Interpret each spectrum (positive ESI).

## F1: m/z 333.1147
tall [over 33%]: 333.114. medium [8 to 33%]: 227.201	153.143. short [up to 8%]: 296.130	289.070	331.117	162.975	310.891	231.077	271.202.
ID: Best ion formula, uncertain: C12H22NaO9+. A better scan would help confirm this. Observed at 2.4 min.

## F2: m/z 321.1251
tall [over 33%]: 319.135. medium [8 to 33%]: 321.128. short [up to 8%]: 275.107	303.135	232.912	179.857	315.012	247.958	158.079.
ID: Best ion formula, uncertain: C19H17N2O3+. May be an in-source fragment. Much of the strong signal is not assigned to this ion. Observed at 2.4 min.

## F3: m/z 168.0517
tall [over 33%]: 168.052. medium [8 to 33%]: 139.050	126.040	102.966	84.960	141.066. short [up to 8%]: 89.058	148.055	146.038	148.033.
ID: Precursor loses C2H2O to 126.040. Low-mass fragments fit 139.050 C6H7N2O2+. No formula scored well. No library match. Observed at 2.4 min.

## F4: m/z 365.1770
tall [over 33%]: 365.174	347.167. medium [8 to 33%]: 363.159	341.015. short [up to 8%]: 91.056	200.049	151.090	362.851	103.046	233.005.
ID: Precursor loses H2O to 347.167. Tentative formulas, best first: C21H22FN4O+, score 0.32. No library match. Observed at 2.5 min.

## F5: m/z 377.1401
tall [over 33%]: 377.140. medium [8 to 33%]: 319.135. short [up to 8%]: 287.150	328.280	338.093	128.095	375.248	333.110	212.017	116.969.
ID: Best ion formula, uncertain: C14H26NaO10+. A better scan would help confirm this. Observed at 2.5 min.

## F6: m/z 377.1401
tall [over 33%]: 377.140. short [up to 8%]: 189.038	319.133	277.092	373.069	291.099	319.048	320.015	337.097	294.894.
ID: Best ion formula, uncertain: C14H26NaO10+. A better scan would help confirm this. Observed at 2.6 min.

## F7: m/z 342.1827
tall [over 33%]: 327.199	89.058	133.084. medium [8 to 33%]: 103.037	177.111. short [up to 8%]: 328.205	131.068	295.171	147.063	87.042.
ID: Likely magnesium adduct ion: MgC18H28N3S+. Observed at 2.6 min.

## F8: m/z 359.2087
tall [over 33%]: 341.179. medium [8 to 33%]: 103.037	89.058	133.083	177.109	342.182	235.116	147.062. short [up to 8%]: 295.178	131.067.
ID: Likely magnesium adduct ion: MgC17H35O4S+. Observed at 2.6 min.

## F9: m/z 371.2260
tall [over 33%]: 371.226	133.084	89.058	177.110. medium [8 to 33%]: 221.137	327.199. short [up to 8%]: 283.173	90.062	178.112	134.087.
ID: The ion is C16H35O9+. A better scan would help confirm this. Much of the strong signal is not assigned to this ion. Observed at 2.7 min.

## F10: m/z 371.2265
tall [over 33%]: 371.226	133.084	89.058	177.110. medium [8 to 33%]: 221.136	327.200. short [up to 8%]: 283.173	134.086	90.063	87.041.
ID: The ion is C16H35O9+. A better scan would help confirm this. Much of the strong signal is not assigned to this ion. Observed at 2.7 min.

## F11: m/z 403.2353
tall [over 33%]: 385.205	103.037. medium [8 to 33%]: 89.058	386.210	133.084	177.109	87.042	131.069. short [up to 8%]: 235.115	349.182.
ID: Likely magnesium adduct ion: MgC14H36N4O6Na+. Observed at 2.7 min.

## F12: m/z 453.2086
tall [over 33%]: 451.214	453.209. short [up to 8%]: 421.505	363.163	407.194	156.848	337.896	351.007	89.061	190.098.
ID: Best ion formula, uncertain: C18H38KO10+. This ion alone may not settle the call. Observed at 2.8 min.

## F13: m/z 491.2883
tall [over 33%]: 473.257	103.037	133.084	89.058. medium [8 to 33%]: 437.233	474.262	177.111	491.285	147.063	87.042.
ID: Tentative formulas, best first: C22H43N4O6S+, score 0.30. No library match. Observed at 2.9 min.

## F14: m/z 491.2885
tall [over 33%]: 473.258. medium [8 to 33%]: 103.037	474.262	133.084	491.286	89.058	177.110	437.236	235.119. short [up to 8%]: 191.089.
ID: Best ion formula, uncertain: C28H44O5P+. This spectrum alone may not be enough to confirm it. Much of the strong signal is not assigned to this ion. Observed at 2.9 min.

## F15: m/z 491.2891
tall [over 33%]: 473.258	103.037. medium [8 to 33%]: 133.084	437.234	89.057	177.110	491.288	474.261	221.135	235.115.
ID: Best ion formula, uncertain: C28H44O5P+. This spectrum alone may not be enough to confirm it. Much of the strong signal is not assigned to this ion. Observed at 2.9 min.

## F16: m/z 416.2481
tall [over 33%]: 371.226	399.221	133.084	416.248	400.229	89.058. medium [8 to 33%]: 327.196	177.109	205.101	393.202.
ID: Best ion formula, uncertain: C17H38NO10+. This ion alone may not settle the call. Observed at 3.0 min.
Assigned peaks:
205.101 C16H13+
371.226 C16H35O9+
399.221 C17H35O10+
416.248 precursor

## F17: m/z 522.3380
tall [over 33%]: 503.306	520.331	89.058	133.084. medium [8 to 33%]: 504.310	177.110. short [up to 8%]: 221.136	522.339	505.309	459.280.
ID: Best ion formula, uncertain: C22H50NO12+. The selected precursor is its M+2 isotope peak. Observed at 3.0 min.

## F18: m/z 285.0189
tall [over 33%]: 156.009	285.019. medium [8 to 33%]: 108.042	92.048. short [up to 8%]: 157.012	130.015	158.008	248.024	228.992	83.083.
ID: Tentatively Sulfachloropyridazine, Nc1ccc(S(=O)(=O)Nc2ccc(Cl)nn2)cc1 (C10H9ClN4O2S, [M+H]+). Class: Benzene and substituted derivatives. A better scan would help confirm this. Observed at 3.0 min.
Ranked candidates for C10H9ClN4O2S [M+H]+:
Sulfachloropyridazine, Nc1ccc(S(=O)(=O)Nc2ccc(Cl)nn2)cc1: 53%
Sulfaclozine, Nc1ccc(S(=O)(=O)Nc2cncc(Cl)n2)cc1: 32%
sulfachlorpyrazine, Nc1ccc(S(=O)(=O)Nc2cnc(Cl)cn2)cc1: 3%
something else: 12%

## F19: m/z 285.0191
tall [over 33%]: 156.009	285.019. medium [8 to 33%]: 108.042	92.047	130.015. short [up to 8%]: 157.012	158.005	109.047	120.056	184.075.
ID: [M+H]+ of C10H9ClN4O2S, probably Sulfachloropyridazine, Nc1ccc(S(=O)(=O)Nc2ccc(Cl)nn2)cc1. Observed at 3.0 min.
Assigned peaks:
108.042 C4H4N4+•
285.019 precursor
Ranked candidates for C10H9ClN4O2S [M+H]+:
Sulfachloropyridazine, Nc1ccc(S(=O)(=O)Nc2ccc(Cl)nn2)cc1: 90%
Sulfaclozine, Nc1ccc(S(=O)(=O)Nc2cncc(Cl)n2)cc1: 4%
something else: 6%

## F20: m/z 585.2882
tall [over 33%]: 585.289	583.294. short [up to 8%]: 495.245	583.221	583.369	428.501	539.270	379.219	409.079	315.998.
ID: Best ion formula, uncertain: C24H50KO13+. This ion alone may not settle the call. Observed at 3.0 min.

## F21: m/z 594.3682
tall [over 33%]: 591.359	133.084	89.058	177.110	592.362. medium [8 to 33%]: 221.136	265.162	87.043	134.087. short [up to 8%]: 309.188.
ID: Best ion formula, uncertain: C25H56NO14+. A better scan would help confirm this. Much of the strong signal is not assigned to this ion. Observed at 3.1 min.

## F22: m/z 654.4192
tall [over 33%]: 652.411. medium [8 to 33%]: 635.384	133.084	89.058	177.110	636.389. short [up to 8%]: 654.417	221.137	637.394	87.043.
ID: [M+NH4]+ of C28H58O15, probably HO-PEG14-OH, OCCOCCOCCOCCOCCOCCOCCOCCOCCOCCOCCOCCOCCOCCO. The selected precursor is its M+2 isotope peak. Observed at 3.2 min.

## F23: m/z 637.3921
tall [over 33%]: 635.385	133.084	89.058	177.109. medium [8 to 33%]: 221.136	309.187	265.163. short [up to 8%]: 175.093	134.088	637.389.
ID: Best ion formula, uncertain: C28H59O15+. The selected precursor is its M+2 isotope peak. Observed at 3.2 min.

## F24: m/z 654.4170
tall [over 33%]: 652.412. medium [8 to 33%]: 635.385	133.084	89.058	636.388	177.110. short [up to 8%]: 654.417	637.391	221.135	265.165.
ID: Tentatively HO-PEG14-OH, OCCOCCOCCOCCOCCOCCOCCOCCOCCOCCOCCOCCOCCOCCO (C28H58O15, [M+NH4]+). The selected precursor is its M+2 isotope peak. Observed at 3.2 min.

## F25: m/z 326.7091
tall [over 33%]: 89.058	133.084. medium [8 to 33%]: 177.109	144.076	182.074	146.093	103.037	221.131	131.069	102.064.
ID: No formula scored well. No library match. Observed at 3.2 min.

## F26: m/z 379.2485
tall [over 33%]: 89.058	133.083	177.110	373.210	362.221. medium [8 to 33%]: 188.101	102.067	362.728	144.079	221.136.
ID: Best ion formula, uncertain: C22H35O5+. A better scan would help confirm this. Much of the strong signal is not assigned to this ion. Observed at 3.3 min.

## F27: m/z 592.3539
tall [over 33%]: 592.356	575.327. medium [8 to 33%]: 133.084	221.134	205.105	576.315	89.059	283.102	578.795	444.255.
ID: Best ion formula, uncertain: C25H54NO14+. A better scan would help confirm this. Observed at 3.3 min.

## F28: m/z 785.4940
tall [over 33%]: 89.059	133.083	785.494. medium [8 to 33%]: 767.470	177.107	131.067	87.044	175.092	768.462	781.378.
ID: Best ion formula, uncertain: C34H74NO18+. The selected precursor is its M+1 isotope peak. Observed at 3.4 min.

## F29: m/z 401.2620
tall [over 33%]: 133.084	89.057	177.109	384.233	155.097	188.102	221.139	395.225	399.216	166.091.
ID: Precursor loses NH3 to 384.233. No formula scored well. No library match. Observed at 3.4 min.

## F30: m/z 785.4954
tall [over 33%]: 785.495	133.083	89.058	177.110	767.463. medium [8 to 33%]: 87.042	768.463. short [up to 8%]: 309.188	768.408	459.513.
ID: Best ion formula, uncertain: C34H74NO18+. The selected precursor is its M+1 isotope peak. Observed at 3.4 min.

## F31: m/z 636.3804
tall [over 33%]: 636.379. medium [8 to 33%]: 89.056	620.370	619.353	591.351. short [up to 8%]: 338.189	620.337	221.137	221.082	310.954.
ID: Best ion formula, uncertain: C27H58NO15+. A better scan would help confirm this. Observed at 3.4 min.

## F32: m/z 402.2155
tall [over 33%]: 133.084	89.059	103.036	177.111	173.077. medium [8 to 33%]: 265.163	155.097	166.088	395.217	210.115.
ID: Likely magnesium adduct ion: MgC12H34N4O9+. Observed at 3.4 min.

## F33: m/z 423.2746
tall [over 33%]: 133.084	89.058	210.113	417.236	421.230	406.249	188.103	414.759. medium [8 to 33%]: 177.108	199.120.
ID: Best ion formula, uncertain: C24H39O6+. A better scan would help confirm this. Much of the strong signal is not assigned to this ion. Observed at 3.4 min.

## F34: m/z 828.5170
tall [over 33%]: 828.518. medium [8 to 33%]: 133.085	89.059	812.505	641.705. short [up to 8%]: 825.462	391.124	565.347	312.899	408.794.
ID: Best ion formula, uncertain: C36H78NO19+. Observed at 3.4 min.

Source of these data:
Source: Homo sapiens
MS platform: maXis impact HD
Study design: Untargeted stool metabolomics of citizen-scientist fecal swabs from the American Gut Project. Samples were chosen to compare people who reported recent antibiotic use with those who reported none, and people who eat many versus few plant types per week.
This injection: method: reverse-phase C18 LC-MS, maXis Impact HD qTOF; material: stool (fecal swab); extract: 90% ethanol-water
Study: American Gut Phase 1 - Metabolomics
